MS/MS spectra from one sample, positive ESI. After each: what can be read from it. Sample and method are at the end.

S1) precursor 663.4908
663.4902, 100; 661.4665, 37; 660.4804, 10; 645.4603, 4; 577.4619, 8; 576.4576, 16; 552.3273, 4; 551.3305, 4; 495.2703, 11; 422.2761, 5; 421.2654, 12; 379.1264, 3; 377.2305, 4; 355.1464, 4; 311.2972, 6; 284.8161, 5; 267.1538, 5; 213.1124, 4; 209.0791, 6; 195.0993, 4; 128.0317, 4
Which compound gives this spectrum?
Ion formula probably C36H68N2NaO7+. This scan alone may not settle the call. Observed at 640 s.

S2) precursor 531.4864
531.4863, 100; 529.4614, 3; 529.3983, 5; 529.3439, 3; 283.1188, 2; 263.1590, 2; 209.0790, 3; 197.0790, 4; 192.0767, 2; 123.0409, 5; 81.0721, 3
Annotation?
The ion is C32H64N2NaO2+. This ion alone may not settle the call. Observed at 674 s.

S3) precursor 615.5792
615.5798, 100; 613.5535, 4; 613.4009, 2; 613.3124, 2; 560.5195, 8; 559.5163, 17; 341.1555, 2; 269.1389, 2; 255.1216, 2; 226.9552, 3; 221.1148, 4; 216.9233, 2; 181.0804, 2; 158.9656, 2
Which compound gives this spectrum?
Likely inorganic or metal-containing ion. This scan alone may not settle the call. Observed at 721 s.

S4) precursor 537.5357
537.5368, 3 "C34H69N2O2+ (precursor)"; 300.3083, 4; 299.3058, 20 "C18H39N2O+"; 283.2829, 22; 282.2795, 100 "C18H36NO+"; 281.2953, 14 "C18H37N2+"
Identity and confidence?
[M+H]+ of C34H68N2O2; a weak lead is N-[2-(hexadecanoylamino)ethyl]hexadecanamide, CCCCCCCCCCCCCCCC(=O)NCCNC(=O)CCCCCCCCCCCCCCC or something close to it. Observed at 722 s.
Structure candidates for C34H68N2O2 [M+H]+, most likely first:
  68% N-[2-(hexadecanoylamino)ethyl]hexadecanamide, CCCCCCCCCCCCCCCC(=O)NCCNC(=O)CCCCCCCCCCCCCCC
  32% other

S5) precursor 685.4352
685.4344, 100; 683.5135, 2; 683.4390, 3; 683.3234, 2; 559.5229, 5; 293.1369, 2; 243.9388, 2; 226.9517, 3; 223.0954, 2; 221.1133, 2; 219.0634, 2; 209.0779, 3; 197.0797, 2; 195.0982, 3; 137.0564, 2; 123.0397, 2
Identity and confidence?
Ion formula probably C42H63NaO4P+. This ion alone may not settle the call. Observed at 727 s.

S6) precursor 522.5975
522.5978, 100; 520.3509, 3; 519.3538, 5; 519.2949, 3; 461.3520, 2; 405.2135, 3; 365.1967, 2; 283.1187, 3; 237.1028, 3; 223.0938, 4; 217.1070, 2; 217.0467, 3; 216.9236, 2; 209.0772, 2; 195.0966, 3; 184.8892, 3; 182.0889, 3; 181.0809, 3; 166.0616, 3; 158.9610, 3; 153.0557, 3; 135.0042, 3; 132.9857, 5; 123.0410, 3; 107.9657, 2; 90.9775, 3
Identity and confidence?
Ion formula probably C36H76N+. Observed at 744 s.

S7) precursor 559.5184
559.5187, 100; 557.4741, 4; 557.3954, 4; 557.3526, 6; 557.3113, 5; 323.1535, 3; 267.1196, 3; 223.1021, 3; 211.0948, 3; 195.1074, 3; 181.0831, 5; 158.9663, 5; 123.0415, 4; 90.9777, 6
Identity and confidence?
Likely inorganic or metal-containing ion. This scan alone may not settle the call. Observed at 749 s.

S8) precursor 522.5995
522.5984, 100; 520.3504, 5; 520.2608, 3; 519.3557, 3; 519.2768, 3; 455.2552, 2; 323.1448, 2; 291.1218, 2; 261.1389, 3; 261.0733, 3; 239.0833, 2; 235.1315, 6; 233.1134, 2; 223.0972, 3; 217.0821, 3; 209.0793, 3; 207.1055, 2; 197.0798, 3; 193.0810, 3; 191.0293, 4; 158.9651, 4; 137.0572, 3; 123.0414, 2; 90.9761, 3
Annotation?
Likely inorganic or metal-containing ion. This scan alone may not settle the call. Observed at 778 s.

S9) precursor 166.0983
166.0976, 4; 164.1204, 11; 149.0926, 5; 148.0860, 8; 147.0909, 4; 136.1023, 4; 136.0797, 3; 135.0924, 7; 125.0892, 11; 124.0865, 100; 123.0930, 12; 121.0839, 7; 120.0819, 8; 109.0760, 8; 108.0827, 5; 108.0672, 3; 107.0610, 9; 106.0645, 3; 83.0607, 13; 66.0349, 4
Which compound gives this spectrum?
Losses from the precursor: HNCO to 123.0930. Fragments with one fitting formula: 109.0760 C6H9N2+, 107.0610 C6H7N2+, 83.0607 C4H7N2+. Observed at 788 s.

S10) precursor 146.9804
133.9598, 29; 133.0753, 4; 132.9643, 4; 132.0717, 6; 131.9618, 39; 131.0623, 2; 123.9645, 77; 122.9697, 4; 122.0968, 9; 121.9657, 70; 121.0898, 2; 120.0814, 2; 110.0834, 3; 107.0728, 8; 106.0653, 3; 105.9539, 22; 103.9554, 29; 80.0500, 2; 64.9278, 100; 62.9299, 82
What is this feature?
Likely inorganic or metal-containing ion. Observed at 790 s.

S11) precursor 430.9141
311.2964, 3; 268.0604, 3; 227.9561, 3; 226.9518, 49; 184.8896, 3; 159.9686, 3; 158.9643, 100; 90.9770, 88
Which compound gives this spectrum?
Probably not a sample metabolite as such: salt cluster ion, C6H6O12Na7+. Observed at 790 s.

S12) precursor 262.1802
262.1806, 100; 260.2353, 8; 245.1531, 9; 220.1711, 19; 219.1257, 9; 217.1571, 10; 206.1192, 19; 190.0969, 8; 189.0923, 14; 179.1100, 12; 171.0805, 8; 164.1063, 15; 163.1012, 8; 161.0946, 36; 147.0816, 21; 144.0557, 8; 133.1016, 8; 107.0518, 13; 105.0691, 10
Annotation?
The ion is C16H24NO2+. This scan alone may not settle the call. Observed at 791 s.

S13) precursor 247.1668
165.1131, 10 "C8H13N4+ (loss of C4H6N2)"; 149.0877, 3; 148.0873, 25 "C8H10N3+ (loss of C4H9N3)"; 125.0889, 5; 124.0871, 100 "C6H10N3+"; 116.9507, 5; 107.0608, 11 "C6H7N2+"; 83.0601, 5 "C4H7N2+"
What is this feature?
Ion formula probably C12H19N6+. Observed at 793 s.

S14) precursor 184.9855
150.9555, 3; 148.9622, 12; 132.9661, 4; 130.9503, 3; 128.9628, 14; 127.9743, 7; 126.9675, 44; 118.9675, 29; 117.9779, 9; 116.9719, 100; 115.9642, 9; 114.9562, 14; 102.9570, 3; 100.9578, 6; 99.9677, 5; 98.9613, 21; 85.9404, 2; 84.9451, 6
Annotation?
Likely inorganic or metal-containing ion. Observed at 793 s.

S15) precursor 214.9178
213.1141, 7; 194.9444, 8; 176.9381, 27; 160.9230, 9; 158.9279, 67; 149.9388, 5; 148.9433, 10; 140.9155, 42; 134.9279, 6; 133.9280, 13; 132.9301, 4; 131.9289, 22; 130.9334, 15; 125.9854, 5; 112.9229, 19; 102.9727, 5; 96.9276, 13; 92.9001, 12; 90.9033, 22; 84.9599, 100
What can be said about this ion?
Likely inorganic or metal-containing ion. Observed at 799 s.

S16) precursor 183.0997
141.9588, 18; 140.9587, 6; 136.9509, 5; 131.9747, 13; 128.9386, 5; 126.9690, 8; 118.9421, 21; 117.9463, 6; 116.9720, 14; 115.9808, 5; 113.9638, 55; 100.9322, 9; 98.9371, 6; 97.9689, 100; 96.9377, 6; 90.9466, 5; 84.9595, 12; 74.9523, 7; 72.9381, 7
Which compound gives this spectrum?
Likely inorganic or metal-containing ion. Observed at 818 s.

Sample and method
Species: Homo sapiens
MS platform: maXis
Preparation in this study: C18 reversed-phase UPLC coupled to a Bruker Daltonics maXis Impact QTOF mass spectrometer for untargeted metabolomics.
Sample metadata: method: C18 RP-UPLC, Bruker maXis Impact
Title: ONR Fecal match - ONR Plasma match
Keywords: human feces, human plasma
